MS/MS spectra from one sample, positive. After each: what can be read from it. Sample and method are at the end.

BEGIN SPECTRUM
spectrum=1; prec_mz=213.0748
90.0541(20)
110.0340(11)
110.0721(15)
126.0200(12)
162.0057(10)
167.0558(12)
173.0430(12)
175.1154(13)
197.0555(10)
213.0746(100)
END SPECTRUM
Tentative composition C6H14KN4O2+. Another ion of the same compound would help confirm this. tR 0.3 min.

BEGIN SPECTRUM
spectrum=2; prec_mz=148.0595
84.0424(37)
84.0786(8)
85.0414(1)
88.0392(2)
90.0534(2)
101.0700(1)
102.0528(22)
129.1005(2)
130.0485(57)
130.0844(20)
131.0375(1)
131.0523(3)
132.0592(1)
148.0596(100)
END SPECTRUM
Losses from the precursor: H2O to 130.0485, CH2O2 to 102.0528, CH2O2 + H2O to 84.0424. No confident formula. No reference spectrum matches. tR 0.3 min.

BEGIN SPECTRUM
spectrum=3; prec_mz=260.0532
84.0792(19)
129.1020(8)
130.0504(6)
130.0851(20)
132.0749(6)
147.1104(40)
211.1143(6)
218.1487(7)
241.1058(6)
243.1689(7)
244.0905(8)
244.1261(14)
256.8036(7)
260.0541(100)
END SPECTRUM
No confident formula. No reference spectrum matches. tR 0.3 min.

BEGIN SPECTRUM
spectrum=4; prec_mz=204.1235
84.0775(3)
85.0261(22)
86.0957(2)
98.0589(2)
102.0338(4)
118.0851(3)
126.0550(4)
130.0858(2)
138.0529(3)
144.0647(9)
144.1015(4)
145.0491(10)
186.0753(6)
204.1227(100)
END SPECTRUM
Ion formula C9H18NO4+; adduct and structure open. This scan alone may not settle the call. tR 0.3 min.
Peak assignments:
  86.0957 = C5H12N+ loss of C4H6O4
  98.0589 = C5H8NO+ loss of C4H10O3
  102.0338 = C7H4N+ loss of C2H14O4
  118.0851 = C5H12NO2+ loss of C4H6O2
  126.0550 = C6H8NO2+ loss of C3H10O2
  130.0858 = C6H12NO2+ loss of C3H6O2
  144.0647 = C6H10NO3+ loss of C3H8O
  144.1015 = C7H14NO2+ loss of C2H4O2
  145.0491 = C6H9O4+ loss of C3H9N
  204.1227 = C9H18NO4+ precursor

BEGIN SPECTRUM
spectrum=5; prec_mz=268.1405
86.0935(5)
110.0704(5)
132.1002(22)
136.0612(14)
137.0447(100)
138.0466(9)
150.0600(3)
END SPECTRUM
Ion C11H18N5O3+, likely [M+H]+ of C11H17N5O3; structure open. Likely class: Carboxylic acids and derivatives. This scan alone may not settle the call. tR 0.4 min.
Peak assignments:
  110.0704 = C5H8N3+ loss of C6H10N2O3
  136.0612 = C5H6N5+ loss of C6H12O3
  137.0447 = C5H5N4O+ loss of C6H13NO2

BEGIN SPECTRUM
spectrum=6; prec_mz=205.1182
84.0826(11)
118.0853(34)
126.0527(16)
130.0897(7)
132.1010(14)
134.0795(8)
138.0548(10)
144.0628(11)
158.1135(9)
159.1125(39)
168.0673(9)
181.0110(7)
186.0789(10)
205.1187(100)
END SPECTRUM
Tentative composition C8H17N2O4+. This scan alone may not settle the call. tR 0.5 min.

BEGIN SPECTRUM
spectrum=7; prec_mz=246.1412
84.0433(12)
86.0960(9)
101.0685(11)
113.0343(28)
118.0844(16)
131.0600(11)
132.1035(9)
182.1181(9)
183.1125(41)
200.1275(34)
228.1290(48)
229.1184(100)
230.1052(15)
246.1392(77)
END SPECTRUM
Losses from the precursor: H2O to 228.1290. By mass alone: 86.0960 C5H12N+. No confident formula. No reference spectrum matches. tR 0.6 min.

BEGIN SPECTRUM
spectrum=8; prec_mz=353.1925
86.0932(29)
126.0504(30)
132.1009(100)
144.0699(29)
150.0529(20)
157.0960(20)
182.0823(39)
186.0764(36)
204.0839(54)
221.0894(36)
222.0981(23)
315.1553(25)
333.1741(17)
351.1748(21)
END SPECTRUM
By mass alone: 157.0960 C7H13N2O2+, 132.1009 C6H14NO2+. No confident formula. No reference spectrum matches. tR 0.6 min.

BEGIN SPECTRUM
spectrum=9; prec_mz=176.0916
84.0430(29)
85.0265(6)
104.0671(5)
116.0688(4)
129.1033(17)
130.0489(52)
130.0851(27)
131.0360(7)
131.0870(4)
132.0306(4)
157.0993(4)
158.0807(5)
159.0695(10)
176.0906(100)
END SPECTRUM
[M+H]+ of C7H13NO4; best candidate, uncertain: Poly(gamma-ethyl L-glutamate), CCOC(=O)CCC(N)C(=O)O. Likely class: Carboxylic acids and derivatives. This scan alone may not settle the call. tR 0.6 min.
Peak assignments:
  84.0430 = C4H6NO+ loss of C3H8O3
  130.0489 = C5H8NO3+ loss of C2H6O
  130.0851 = C6H12NO2+ loss of CH2O2
  158.0807 = C7H12NO3+ loss of H2O
  176.0906 = C7H14NO4+ precursor
Possible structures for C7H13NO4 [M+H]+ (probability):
  Poly(gamma-ethyl L-glutamate), CCOC(=O)CCC(N)C(=O)O (0.54)
  2-(ethylamino)pentanedioic acid, CCNC(CCC(=O)O)C(=O)O (0.04)
  4-amino-5-ethoxy-5-oxopentanoic acid, CCOC(=O)C(N)CCC(=O)O (0.03)
  something else (0.39)

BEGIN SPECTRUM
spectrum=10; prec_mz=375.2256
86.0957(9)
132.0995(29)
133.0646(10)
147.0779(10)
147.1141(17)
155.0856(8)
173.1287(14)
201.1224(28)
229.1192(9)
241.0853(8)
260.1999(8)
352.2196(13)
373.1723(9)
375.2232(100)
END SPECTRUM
Tentative composition C16H31N4O6+. This scan alone may not settle the call. tR 0.7 min.

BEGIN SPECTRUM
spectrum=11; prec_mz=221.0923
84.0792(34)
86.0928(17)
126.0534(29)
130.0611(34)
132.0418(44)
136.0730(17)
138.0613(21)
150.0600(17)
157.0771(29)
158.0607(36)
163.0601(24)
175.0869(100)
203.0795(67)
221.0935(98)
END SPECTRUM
Losses from the precursor: H2O to 203.0795, CH2O2 to 175.0869. No confident formula. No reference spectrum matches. tR 0.7 min.

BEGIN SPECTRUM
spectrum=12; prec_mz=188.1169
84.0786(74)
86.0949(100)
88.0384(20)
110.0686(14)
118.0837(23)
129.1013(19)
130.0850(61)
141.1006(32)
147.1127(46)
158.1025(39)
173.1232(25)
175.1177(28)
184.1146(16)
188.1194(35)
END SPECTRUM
Losses from the precursor: C6H6 to 110.0686. No confident formula. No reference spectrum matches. tR 0.7 min.

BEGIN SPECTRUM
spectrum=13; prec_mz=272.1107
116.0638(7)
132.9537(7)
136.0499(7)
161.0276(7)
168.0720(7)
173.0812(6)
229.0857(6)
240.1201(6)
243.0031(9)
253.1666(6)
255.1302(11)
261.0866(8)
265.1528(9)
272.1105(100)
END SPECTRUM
Ion formula C10H19NNaO6+; adduct and structure open. Another ion of the same compound would help confirm this. tR 0.7 min.

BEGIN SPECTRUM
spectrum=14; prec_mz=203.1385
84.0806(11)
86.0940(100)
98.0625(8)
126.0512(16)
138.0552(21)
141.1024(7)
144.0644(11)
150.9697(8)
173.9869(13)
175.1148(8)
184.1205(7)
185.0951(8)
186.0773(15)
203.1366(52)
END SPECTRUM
Ion formula C9H19N2O3+; adduct and structure open. This scan alone may not settle the call. Much of the strong signal is not assigned to this ion. tR 0.7 min.

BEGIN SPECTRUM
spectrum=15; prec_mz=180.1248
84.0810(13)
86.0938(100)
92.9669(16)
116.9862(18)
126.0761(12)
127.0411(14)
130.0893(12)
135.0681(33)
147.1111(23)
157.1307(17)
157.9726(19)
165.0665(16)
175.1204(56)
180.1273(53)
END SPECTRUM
No confident formula. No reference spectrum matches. tR 0.8 min.

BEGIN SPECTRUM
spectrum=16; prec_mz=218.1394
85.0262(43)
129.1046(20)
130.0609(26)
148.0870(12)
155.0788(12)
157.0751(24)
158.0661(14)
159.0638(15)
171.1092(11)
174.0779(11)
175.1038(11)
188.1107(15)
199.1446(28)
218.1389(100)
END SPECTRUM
Ion formula C10H20NO4+; adduct and structure open. This scan alone may not settle the call. tR 0.8 min.

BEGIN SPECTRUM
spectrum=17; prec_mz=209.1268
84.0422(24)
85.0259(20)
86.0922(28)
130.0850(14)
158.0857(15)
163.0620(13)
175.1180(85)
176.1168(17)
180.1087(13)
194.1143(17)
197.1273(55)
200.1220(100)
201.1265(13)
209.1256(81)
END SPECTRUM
No confident formula. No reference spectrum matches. tR 0.8 min.

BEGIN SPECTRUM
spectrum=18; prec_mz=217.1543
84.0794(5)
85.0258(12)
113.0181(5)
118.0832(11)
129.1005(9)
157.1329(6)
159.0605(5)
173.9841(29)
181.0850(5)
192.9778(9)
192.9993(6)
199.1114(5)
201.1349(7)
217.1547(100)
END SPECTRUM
Tentative composition C10H21N2O3+. This scan alone may not settle the call. tR 0.8 min.

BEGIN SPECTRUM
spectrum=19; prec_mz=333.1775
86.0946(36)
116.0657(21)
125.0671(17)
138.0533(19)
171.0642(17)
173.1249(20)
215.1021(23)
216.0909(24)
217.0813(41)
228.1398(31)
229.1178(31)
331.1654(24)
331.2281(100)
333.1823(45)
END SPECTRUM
Tentative composition C16H26N2NaO4+. This scan alone may not settle the call. tR 0.8 min.

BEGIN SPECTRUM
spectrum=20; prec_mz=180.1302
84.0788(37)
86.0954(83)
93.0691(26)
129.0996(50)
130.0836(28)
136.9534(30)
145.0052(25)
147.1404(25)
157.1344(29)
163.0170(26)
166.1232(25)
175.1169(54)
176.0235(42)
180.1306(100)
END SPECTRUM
No confident formula. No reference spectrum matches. tR 0.9 min.

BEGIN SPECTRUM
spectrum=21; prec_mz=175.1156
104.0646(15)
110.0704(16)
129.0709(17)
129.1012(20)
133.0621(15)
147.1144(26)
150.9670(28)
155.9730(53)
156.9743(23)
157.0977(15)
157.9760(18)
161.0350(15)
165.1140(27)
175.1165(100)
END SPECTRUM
No confident formula. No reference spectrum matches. tR 0.9 min.

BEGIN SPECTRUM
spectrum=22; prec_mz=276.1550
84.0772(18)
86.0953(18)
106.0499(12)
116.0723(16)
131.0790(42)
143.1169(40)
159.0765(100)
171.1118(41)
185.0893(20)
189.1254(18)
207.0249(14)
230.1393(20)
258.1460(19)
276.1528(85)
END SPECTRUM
Ion C11H22N3O5+, likely [M+H]+ of C11H21N3O5; structure open. This scan alone may not settle the call. tR 0.9 min.
Peak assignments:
  86.0953 = C5H12N+ loss of C6H10N2O5
  106.0499 = C3H8NO3+ loss of C8H14N2O2
  143.1169 = C7H15N2O+ loss of C4H7NO4
  159.0765 = C6H11N2O3+ loss of C5H11NO2
  171.1118 = C8H15N2O2+ loss of C3H7NO3
  276.1528 = C11H22N3O5+ precursor

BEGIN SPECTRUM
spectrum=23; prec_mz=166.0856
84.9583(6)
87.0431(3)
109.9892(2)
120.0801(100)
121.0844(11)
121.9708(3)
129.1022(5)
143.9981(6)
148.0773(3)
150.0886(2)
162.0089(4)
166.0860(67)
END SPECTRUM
Losses from the precursor: CH2O2 to 120.0801. By mass alone: 120.0801 C8H10N+. No confident formula. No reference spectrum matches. tR 1.0 min.

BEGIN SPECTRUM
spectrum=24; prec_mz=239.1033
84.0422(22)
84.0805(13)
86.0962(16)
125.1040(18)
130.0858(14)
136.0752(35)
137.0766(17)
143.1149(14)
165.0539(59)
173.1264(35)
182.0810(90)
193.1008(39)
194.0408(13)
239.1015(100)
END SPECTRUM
Tentatively Gly-Tyr, NCC(=O)NC(Cc1ccc(O)cc1)C(=O)O or a related isomer (C11H14N2O4, [M+H]+). tR 1.0 min.

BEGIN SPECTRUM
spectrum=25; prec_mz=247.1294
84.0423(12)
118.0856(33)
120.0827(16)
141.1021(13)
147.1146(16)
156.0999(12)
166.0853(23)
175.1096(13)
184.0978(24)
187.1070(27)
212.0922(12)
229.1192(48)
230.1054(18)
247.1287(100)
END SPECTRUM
Ion formula C10H19N2O5+; adduct and structure open. This scan alone may not settle the call. tR 1.1 min.

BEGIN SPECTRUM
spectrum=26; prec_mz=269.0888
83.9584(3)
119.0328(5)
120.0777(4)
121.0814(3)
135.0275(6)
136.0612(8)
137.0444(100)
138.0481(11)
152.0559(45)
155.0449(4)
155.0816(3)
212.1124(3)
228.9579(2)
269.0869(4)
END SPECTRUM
[M+H]+ of C10H12N4O5, probably Inosine, O=c1nc[nH]c2c1ncn2C1OC(CO)C(O)C1O. Likely class: Purine nucleosides. tR 1.1 min.
Peak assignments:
  119.0328 = C4H7O4+ loss of C6H6N4O
  135.0275 = C4H7O5+ loss of C6H6N4
  137.0444 = C5H5N4O+ (*n1cnc2c(=O)nc[nH]c21)
  269.0869 = C10H13N4O5+ precursor
Possible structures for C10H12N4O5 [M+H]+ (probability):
  Inosine, O=c1nc[nH]c2c1ncn2C1OC(CO)C(O)C1O (0.77)
  Allopurinol riboside, OCC1OC(n2ncc3c(O)ncnc32)C(O)C1O (0.04)
  something else (0.19)

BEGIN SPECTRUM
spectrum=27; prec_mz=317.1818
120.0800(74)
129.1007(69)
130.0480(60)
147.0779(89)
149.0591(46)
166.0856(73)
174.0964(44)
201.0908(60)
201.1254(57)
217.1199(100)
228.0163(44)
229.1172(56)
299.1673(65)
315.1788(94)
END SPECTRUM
Tentative composition C13H25N4O5+. This scan alone may not settle the call. tR 1.1 min.

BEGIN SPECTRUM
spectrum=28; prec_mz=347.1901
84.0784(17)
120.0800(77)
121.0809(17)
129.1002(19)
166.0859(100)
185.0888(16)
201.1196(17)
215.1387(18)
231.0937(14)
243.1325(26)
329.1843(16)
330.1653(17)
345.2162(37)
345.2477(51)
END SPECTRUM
By mass alone: 120.0800 C8H10N+. No confident formula. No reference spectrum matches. tR 1.2 min.

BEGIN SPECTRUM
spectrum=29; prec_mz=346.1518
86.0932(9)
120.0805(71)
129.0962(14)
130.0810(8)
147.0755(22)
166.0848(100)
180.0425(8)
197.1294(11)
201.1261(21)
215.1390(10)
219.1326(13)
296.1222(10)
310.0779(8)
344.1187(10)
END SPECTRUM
By mass alone: 147.0755 C5H11N2O3+, 120.0805 C8H10N+. No confident formula. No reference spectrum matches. tR 1.2 min.

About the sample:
Source: Mus musculus
Instrument: maXis
Method: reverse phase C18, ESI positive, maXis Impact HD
Genotype: Iga knockout
Extract: ethanol-water (9:1)
Health: NASH, obesity, no IgA
Time: 6 months
Material: feces
Antibiotics: none
Strain: C57Bl/6
Treatment: high-fat diet
Dataset: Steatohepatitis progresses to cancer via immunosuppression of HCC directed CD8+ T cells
